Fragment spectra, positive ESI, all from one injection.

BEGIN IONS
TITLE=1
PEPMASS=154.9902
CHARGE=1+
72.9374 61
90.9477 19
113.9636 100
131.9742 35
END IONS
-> Likely inorganic or metal-containing ion. Confidence 0.80. Elutes at 6.6 min.

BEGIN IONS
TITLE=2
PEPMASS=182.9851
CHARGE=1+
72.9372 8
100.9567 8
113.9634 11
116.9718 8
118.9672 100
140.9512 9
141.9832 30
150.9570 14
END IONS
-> Likely inorganic or metal-containing ion. Confidence 0.80. Elutes at 6.6 min.

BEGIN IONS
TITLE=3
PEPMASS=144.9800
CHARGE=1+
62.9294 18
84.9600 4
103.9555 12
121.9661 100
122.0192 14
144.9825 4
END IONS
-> Likely inorganic or metal-containing ion. Confidence 0.80. Elutes at 6.6 min.

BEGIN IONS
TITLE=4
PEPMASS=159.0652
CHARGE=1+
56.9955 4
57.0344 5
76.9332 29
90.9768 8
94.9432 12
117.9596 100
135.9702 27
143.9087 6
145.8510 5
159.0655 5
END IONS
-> Likely inorganic or metal-containing ion. Confidence 0.80. Elutes at 6.7 min.

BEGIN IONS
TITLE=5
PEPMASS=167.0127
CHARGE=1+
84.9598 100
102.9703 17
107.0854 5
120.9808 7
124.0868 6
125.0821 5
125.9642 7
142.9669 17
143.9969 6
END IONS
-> Likely inorganic or metal-containing ion. Confidence 0.80. Elutes at 6.8 min.

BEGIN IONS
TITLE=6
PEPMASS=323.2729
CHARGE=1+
75.0680 4
159.1164 6 C12H15+
173.1322 5 C13H17+
175.1489 4 C13H19+
213.1639 15 C16H21+
215.1809 4
227.1789 7 C17H23+ loss of C7H12
236.7298 5
264.2688 22
281.2263 5 C21H29+ loss of C3H6
297.2142 5
323.2735 100 precursor
END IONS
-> Composition C24H35+; not identified further. This scan alone may not settle the call. Confidence 0.94. Elutes at 6.8 min.
Candidates for C24H38O2 [M+H-2H2O]+, with the chance of each: CC(CCC=O)C1CCC2C3CCC4CC(=O)CCC4(C)C3CCC12C, p=10% | CC(CCC=O)C1CCC2C3C(=O)CC4CCCCC4(C)C3CCC12C, p=7% | CC(CCC=O)C1CCC2C3CCC4CCCCC4(C)C3CC(=O)C12C, p=5% | CCCC(C)C1CCC2C3CCC4CC(=O)CCC4(C)C3CC(=O)C12C, p=5% | something else, p=73%

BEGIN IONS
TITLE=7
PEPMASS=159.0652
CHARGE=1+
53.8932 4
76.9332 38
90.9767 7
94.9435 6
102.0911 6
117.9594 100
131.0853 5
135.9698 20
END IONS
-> Likely inorganic or metal-containing ion. Confidence 0.80. Elutes at 6.8 min.

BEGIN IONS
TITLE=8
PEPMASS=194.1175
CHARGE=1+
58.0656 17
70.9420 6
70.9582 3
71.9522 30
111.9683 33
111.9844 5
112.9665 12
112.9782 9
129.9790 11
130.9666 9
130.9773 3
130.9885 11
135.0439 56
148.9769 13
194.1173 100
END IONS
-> C11H16NO2+; most likely C11H16NO2 as [M]+. No structure assigned. Elutes at 6.9 min.

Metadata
Organism or sample type: Rattus
Mass spectrometer: Q Exactive
Preparation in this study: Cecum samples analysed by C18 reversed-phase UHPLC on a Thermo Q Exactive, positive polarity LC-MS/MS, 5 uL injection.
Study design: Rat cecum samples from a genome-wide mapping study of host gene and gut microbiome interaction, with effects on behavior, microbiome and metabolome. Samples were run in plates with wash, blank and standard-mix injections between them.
Material: cecum
Method: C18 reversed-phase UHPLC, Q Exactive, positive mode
Project: SEED - Rat Cecum
